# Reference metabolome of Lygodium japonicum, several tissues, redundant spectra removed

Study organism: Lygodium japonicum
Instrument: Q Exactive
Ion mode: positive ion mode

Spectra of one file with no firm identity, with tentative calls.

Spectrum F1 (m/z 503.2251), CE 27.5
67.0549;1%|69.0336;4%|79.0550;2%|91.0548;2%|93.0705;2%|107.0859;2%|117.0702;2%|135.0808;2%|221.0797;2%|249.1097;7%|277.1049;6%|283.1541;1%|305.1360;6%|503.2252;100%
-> Best ion formula, uncertain: C25H36NaO9+. (p = 0.81).
Fragment ions: 67.0549 C5H7+ | 69.0336 C4H5O+ | 79.0550 C6H7+ | 91.0548 C7H7+ | 93.0705 C7H9+ | 107.0859 C8H11+ | 117.0702 C9H9+ | 135.0808 C9H11O+ | 221.0797 C10H14NaO4+ | 249.1097 C12H18NaO4+ | 277.1049 C13H18NaO5+ | 283.1541 C15H23O5+ | 305.1360 C15H22NaO5+ | 503.2252 precursor

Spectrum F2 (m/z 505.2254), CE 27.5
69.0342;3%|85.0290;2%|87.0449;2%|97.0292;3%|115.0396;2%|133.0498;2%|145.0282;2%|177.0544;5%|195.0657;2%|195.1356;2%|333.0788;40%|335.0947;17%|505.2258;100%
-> C21H38NaO12+; most likely C21H38O12 as [M+Na]+. No structure assigned.

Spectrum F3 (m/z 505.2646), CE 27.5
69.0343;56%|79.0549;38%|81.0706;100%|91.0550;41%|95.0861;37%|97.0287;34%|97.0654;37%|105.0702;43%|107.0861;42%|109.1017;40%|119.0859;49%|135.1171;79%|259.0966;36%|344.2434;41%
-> C24H41O11+; most likely C24H40O11 as [M+H]+. No structure assigned. (p = 0.84).
Fragment ions: 69.0343 C4H5O+ | 79.0549 C6H7+ | 81.0706 C6H9+ | 91.0550 C7H7+ | 95.0861 C7H11+ | 97.0287 C5H5O2+ | 97.0654 C6H9O+ | 105.0702 C8H9+ | 107.0861 C8H11+ | 109.1017 C8H13+ | 119.0859 C9H11+ | 135.1171 C10H15+ | 259.0966 C15H15O4+

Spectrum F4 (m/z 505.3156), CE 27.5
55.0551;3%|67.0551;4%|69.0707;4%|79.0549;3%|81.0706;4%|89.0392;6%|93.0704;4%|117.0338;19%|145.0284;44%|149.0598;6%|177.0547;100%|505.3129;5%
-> Best ion formula, uncertain: C29H45O7+. (p = 0.54).
Fragment ions: 67.0551 C5H7+ | 69.0707 C5H9+ | 81.0706 C6H9+ | 89.0392 C7H5+ | 117.0338 C8H5O+ | 145.0284 C9H5O2+ | 149.0598 C9H9O2+ | 177.0547 C10H9O3+ | 505.3129 precursor
Chance of each structure: COc1cc(C=CC(=O)OCCCCCCCCCCCCCCC2C(=O)OC(C)C2O)ccc1O as [M+H]+ (in silico) (6%) | COc1cc(C=CC(=O)OCCCCCCCCCCCCCCCC(=O)OC(CO)CO)ccc1O as [M+H-H2O]+ (6%) | none of these (88%)

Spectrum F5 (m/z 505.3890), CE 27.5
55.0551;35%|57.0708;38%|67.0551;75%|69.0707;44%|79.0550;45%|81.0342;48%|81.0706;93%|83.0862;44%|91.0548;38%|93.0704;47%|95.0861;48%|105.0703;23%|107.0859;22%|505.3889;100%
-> Best ion formula, uncertain: C31H53O5+.
Fragment ions: 55.0551 C4H7+ | 57.0708 C4H9+ | 67.0551 C5H7+ | 69.0707 C5H9+ | 79.0550 C6H7+ | 81.0342 C5H5O+ | 81.0706 C6H9+ | 83.0862 C6H11+ | 91.0548 C7H7+ | 93.0704 C7H9+ | 95.0861 C7H11+ | 105.0703 C8H9+ | 107.0859 C8H11+ | 505.3889 precursor

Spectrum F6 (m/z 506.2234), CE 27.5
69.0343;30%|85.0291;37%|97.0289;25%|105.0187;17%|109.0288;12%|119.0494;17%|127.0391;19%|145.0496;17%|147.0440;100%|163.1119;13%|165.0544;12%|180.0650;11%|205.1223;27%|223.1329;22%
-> C22H36NO12+; most likely C22H32O12 as [M+NH4]+. No structure assigned. (p = 0.77).
Fragment ions: 69.0343 C4H5O+ | 85.0291 C4H5O2+ | 97.0289 C5H5O2+ | 105.0187 C3H5O4+ | 109.0288 C6H5O2+ | 119.0494 C8H7O+ | 127.0391 C6H7O3+ | 145.0496 C6H9O4+ | 147.0440 C9H7O2+ | 163.1119 C11H15O+ | 165.0544 C9H9O3+ | 180.0650 C9H10NO3+ | 205.1223 C13H17O2+ | 223.1329 C13H19O3+

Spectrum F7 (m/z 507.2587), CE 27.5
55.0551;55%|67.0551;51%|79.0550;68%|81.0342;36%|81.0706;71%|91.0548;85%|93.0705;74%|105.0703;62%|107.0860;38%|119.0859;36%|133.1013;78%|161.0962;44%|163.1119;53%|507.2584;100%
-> Best ion formula, uncertain: C27H39O9+. (p = 0.84).
Fragment ions: 55.0551 C4H7+ | 67.0551 C5H7+ | 79.0550 C6H7+ | 81.0342 C5H5O+ | 81.0706 C6H9+ | 91.0548 C7H7+ | 93.0705 C7H9+ | 105.0703 C8H9+ | 107.0860 C8H11+ | 119.0859 C9H11+ | 133.1013 C10H13+ | 161.0962 C11H13O+ | 163.1119 C11H15O+ | 507.2584 precursor

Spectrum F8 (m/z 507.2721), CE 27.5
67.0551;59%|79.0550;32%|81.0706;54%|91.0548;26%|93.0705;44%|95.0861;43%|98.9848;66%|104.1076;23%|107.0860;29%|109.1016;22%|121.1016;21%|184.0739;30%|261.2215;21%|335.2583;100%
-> Small ions: 121.1016 C9H13+, 109.1016 C8H13+, 107.0860 C8H11+, 104.1076 C5H14NO+, 95.0861 C7H11+, 93.0705 C7H9+, 91.0548 C7H7+, 81.0706 C6H9+, 79.0550 C6H7+. Commonly read as 104.1076 (choline), 91.0548 (benzyl or tropylium), though other structures fit.

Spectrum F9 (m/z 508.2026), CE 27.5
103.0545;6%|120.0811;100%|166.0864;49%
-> Small ions: 120.0811 C8H10N+, 103.0545 C8H7+. Commonly read as 120.0811 (phenylalanine immonium), though other structures fit.

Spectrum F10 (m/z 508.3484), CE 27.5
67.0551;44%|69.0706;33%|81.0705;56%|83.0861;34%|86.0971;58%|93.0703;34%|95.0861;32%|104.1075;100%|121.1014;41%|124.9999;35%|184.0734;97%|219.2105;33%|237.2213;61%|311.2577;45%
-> Small ions: 121.1014 C9H13+, 104.1075 C5H14NO+, 95.0861 C7H11+, 93.0703 C7H9+, 86.0971 C5H12N+, 83.0861 C6H11+, 81.0705 C6H9+. Commonly read as 104.1075 (choline), though other structures fit.

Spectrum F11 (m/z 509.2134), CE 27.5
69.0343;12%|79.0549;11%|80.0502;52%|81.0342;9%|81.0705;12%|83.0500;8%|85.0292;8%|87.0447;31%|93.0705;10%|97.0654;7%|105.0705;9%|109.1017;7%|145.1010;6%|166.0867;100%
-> Ranked ion formulas (unconfirmed): C24H33N2O10+ (77% of fragment height). Small ions: 145.1010 C11H13+, 109.1017 C8H13+, 105.0705 C8H9+, 97.0654 C6H9O+, 93.0705 C7H9+, 87.0447 C4H7O2+, 81.0705 C6H9+, 81.0342 C5H5O+, 80.0502 C5H6N+, 79.0549 C6H7+.

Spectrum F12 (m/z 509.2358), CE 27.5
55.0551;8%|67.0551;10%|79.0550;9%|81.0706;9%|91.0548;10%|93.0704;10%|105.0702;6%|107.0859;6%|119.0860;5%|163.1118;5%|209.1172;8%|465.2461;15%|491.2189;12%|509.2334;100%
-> Precursor loses CO2 to 465.2461. Small ions: 163.1118 C11H15O+, 119.0860 C9H11+, 107.0859 C8H11+, 105.0702 C8H9+, 93.0704 C7H9+, 91.0548 C7H7+, 81.0706 C6H9+, 79.0550 C6H7+. Commonly read as 91.0548 (benzyl or tropylium), though other structures fit.

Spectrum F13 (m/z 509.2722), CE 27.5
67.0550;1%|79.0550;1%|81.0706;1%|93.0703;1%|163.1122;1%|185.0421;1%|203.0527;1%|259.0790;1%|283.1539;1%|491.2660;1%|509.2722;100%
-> Best ion formula, uncertain: C25H42NaO9+. (p = 0.73).
Fragment ions: 67.0550 C5H7+ | 79.0550 C6H7+ | 81.0706 C6H9+ | 93.0703 C7H9+ | 163.1122 C11H15O+ | 185.0421 C6H10NaO5+ | 203.0527 C6H12NaO6+ | 259.0790 C9H16NaO7+ | 283.1539 C15H23O5+ | 509.2722 precursor

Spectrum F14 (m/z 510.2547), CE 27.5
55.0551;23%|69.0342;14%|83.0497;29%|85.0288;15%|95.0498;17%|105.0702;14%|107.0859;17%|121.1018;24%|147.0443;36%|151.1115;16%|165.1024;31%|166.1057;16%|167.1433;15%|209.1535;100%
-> Best ion formula, uncertain: C22H40NO12+. (p = 0.75).
Fragment ions: 55.0551 C4H7+ | 69.0342 C4H5O+ | 83.0497 C5H7O+ | 85.0288 C4H5O2+ | 95.0498 C6H7O+ | 105.0702 C8H9+ | 107.0859 C8H11+ | 121.1018 C9H13+ | 147.0443 C9H7O2+ | 151.1115 C10H15O+ | 167.1433 C11H19O+ | 209.1535 C13H21O2+

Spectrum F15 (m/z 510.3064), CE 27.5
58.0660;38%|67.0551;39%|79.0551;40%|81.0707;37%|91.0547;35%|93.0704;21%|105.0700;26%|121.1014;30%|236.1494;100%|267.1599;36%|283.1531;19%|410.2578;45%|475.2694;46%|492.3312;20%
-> Best ion formula, uncertain: C27H44NO8+. (p = 0.84).
Fragment ions: 58.0660 C3H8N+ | 67.0551 C5H7+ | 79.0551 C6H7+ | 81.0707 C6H9+ | 91.0547 C7H7+ | 93.0704 C7H9+ | 105.0700 C8H9+ | 121.1014 C9H13+ | 236.1494 C10H22NO5+ | 267.1599 C15H23O4+ | 475.2694 C27H39O7+ (H2O + NH3 lost)
